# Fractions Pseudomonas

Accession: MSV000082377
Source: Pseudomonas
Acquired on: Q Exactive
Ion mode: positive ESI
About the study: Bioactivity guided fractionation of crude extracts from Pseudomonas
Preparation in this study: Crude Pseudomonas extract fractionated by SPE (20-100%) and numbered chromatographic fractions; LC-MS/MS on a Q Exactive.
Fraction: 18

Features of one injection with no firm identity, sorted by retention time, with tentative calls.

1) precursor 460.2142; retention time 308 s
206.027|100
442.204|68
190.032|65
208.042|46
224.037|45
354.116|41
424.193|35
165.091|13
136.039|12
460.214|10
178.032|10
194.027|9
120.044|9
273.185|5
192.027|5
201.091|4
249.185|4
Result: Neutral losses: H2O to 442.204, 2 H2O to 424.193.

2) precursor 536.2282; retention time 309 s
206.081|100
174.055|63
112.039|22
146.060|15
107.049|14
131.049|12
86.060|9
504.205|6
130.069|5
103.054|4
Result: By mass alone: 112.039 C5H6NO2+, 107.049 C7H7O+, 86.060 C4H8NO+.

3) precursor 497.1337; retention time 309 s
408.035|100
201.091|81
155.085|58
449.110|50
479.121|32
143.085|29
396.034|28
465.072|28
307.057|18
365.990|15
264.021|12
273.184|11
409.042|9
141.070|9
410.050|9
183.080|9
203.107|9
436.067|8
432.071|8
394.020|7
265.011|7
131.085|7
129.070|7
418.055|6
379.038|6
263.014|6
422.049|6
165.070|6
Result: Formula candidates: C26H22N2NaO7+ 0.11. By mass alone: 155.085 C12H11+, 143.085 C11H11+, 141.070 C11H9+, 131.085 C10H11+, 129.070 C10H9+.

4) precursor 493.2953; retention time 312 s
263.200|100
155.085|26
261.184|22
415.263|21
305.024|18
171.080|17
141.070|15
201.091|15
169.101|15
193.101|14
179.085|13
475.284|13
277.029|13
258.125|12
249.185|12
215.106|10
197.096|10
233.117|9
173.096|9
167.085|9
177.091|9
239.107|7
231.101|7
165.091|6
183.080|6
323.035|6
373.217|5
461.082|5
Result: Likely formula C31H40O5 ([M+H]+, ion C31H41O5+).
Annotated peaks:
- 475.284 = C31H39O4+ loss of H2O
- 415.263 = C29H35O2+ loss of C2H6O3
- 373.217 = C26H29O2+ loss of C5H12O3
- 263.200 = C17H27O2+
- 261.184 = C17H25O2+
- 258.125 = C16H18O3+•
- 249.185 = C16H25O2+
- 239.107 = C16H15O2+
- 233.117 = C14H17O3+
- 231.101 = C14H15O3+
- 215.106 = C14H15O2+
- 201.091 = C13H13O2+
- 197.096 = C14H13O+
- 193.101 = C15H13+
- 183.080 = C13H11O+
- 179.085 = C14H11+
- 177.091 = C11H13O2+
- 173.096 = C12H13O+
- 171.080 = C12H11O+
- 169.101 = C13H13+
- 167.085 = C13H11+
- 165.091 = C10H13O2+
- 155.085 = C12H11+
- 141.070 = C11H9+

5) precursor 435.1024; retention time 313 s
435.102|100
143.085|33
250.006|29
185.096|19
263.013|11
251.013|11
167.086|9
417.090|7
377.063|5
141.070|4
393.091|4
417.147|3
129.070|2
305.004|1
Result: Likely formula C25H20Cl2N2O ([M+H]+, ion C25H21Cl2N2O+). A better scan would help confirm this.
Annotated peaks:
- 435.102 = C25H21Cl2N2O+ (precursor)
- 417.090 = C25H19Cl2N2+ loss of H2O
- 393.091 = C23H19Cl2N2+ loss of C2H2O
- 263.013 = C13H9Cl2N2+ loss of C12H12O
- 251.013 = C12H9Cl2N2+ loss of C13H12O
- 185.096 = C13H13O+
- 167.086 = C13H11+
- 143.085 = C11H11+
- 141.070 = C11H9+
- 129.070 = C10H9+

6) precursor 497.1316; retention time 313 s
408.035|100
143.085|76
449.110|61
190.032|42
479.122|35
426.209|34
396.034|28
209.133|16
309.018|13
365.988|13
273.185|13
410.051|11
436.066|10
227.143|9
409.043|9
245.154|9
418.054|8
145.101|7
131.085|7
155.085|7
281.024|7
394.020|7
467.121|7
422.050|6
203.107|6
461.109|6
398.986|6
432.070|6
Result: Formula candidates: C26H22N2NaO7+ 0.65. If right, neutral C26H22N2O7, [M+Na]+. Under C26H22N2NaO7+: fragment formulas: 479.122 C26H20N2NaO6+, 467.121 C25H20N2NaO6+, 449.110 C25H18N2NaO5+, 209.133 C16H17+, 203.107 C13H15O2+, 190.032 C4H9NNaO6+, 155.085 C12H11+, 145.101 C11H13+, 143.085 C11H11+, 131.085 C10H11+. Neutral losses: H2O to 479.122.

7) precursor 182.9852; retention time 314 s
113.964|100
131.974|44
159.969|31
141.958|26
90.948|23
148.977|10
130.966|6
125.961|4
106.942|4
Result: Likely inorganic or metal-containing ion.

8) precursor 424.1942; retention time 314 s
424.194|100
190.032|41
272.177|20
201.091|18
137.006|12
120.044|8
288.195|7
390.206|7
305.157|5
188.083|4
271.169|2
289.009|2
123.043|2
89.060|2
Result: Formula candidates: C25H30NO3S+ 0.83. Under C25H30NO3S+: main product ions: 390.206 C25H28NO3+, 305.157 C18H25O2S+, 288.195 C18H26NO2+, 271.169 C18H23O2+, 201.091 C13H13O2+, 190.032 C10H8NOS+, 137.006 C7H5OS+, 123.043 C7H7O2+, 120.044 C7H6NO+. Neutral losses: H2S to 390.206.

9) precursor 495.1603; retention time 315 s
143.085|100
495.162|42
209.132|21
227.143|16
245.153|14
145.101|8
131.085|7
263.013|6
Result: Formula candidates: C34H23O4+ 0.09. By mass alone: 145.101 C11H13+, 143.085 C11H11+, 131.085 C10H11+.

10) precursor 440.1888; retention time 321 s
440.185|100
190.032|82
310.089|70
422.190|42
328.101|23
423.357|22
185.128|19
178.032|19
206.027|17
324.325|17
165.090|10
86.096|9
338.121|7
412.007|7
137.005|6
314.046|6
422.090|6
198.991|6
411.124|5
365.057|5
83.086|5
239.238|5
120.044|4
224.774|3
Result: By mass alone: 86.096 C5H12N+, 83.086 C6H11+.

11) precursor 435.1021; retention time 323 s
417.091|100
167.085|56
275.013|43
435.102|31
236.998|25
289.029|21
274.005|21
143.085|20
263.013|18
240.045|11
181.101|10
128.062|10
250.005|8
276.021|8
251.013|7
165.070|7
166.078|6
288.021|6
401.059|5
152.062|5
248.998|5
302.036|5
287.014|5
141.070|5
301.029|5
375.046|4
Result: Likely formula C25H20Cl2N2O ([M+H]+, ion C25H21Cl2N2O+).
Annotated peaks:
- 435.102 = C25H21Cl2N2O+ (precursor)
- 417.091 = C25H19Cl2N2+ loss of H2O
- 401.059 = C24H15Cl2N2+ loss of CH6O
- 375.046 = C22H13Cl2N2+ loss of C3H8O
- 302.036 = C19H9ClNO+ loss of C6H12ClN
- 301.029 = C16H11Cl2N2+ loss of C9H10O
- 289.029 = C15H11Cl2N2+ loss of C10H10O
- 287.014 = C15H9Cl2N2+ loss of C10H12O
- 275.013 = C14H9Cl2N2+ loss of C11H12O
- 263.013 = C13H9Cl2N2+ loss of C12H12O
- 251.013 = C12H9Cl2N2+ loss of C13H12O
- 248.998 = C12H7Cl2N2+ loss of C13H14O
- 236.998 = C11H7Cl2N2+ loss of C14H14O
- 181.101 = C14H13+
- 167.085 = C13H11+
- 165.070 = C13H9+
- 143.085 = C11H11+
- 141.070 = C11H9+

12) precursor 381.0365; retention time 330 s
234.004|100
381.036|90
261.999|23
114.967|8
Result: Tentative composition C19H13N2O3S2+.
Annotated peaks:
- 381.036 = C19H13N2O3S2+ (precursor)
- 261.999 = C12H8NO2S2+ loss of C7H5NO
- 234.004 = C11H8NOS2+ loss of C8H5NO2
- 114.967 = C4H3S2+

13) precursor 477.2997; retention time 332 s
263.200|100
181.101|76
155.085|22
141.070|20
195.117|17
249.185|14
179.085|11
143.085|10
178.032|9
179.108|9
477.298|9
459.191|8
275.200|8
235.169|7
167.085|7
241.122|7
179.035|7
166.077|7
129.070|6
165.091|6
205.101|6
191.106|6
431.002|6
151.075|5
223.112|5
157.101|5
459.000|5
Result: Tentative composition C31H41O4+. Another ion of the same compound would help confirm this.
Annotated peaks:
- 477.298 = C31H41O4+ (precursor)
- 275.200 = C18H27O2+
- 263.200 = C17H27O2+
- 249.185 = C16H25O2+
- 241.122 = C16H17O2+
- 235.169 = C15H23O2+
- 223.112 = C16H15O+
- 205.101 = C16H13+
- 195.117 = C15H15+
- 191.106 = C12H15O2+
- 181.101 = C14H13+
- 179.085 = C14H11+
- 167.085 = C13H11+
- 165.091 = C10H13O2+
- 157.101 = C12H13+
- 155.085 = C12H11+
- 151.075 = C9H11O2+
- 143.085 = C11H11+
- 141.070 = C11H9+
- 129.070 = C10H9+

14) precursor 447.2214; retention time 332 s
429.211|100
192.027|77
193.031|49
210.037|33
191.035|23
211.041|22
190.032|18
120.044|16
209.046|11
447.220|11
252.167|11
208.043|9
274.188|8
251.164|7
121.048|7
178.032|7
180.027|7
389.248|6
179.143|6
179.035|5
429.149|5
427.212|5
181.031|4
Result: Formula candidates: C20H32N4NaO6+ 0.11. Neutral losses: H2O to 429.211.

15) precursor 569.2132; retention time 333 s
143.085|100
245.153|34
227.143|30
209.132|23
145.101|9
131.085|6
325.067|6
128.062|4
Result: Formula candidates: C29H33N2O10+ 0.11. By mass alone: 145.101 C11H13+, 143.085 C11H11+, 131.085 C10H11+.

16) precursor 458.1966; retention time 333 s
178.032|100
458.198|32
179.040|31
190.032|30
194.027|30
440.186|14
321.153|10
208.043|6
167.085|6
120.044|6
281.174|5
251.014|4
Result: Formula candidates: C20H32N3O7S+ 0.22. Neutral losses: H2O to 440.186.

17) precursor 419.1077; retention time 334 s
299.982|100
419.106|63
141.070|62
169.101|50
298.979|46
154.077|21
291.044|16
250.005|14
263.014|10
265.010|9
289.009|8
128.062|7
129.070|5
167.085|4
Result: By mass alone: 169.101 C13H13+, 141.070 C11H9+, 129.070 C10H9+.

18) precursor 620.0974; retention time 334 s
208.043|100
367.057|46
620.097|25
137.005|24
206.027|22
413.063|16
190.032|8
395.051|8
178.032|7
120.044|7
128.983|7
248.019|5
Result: Tentative composition C30H26N3O6S3+.
Annotated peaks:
- 620.097 = C30H26N3O6S3+ (precursor)
- 208.043 = C10H10NO2S+
- 206.027 = C10H8NO2S+
- 190.032 = C10H8NOS+
- 178.032 = C9H8NOS+
- 137.005 = C7H5OS+
- 120.044 = C7H6NO+

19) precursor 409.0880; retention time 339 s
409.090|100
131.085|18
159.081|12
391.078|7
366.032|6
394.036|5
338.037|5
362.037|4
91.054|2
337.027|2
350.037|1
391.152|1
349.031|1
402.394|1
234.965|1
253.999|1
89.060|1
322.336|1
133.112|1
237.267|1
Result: Formula candidates: C17H17N2O10+ 0.79; C18H21N2O5S2+ 0.18. If right, neutral C17H16N2O10, [M+H]+. Under C17H17N2O10+: fragments: 391.078 C17H15N2O9+, 349.031 C14H9N2O9+, 159.081 C11H11O+, 131.085 C10H11+, 91.054 C7H7+, 89.060 C4H9O2+. Neutral losses: H2O to 391.078.
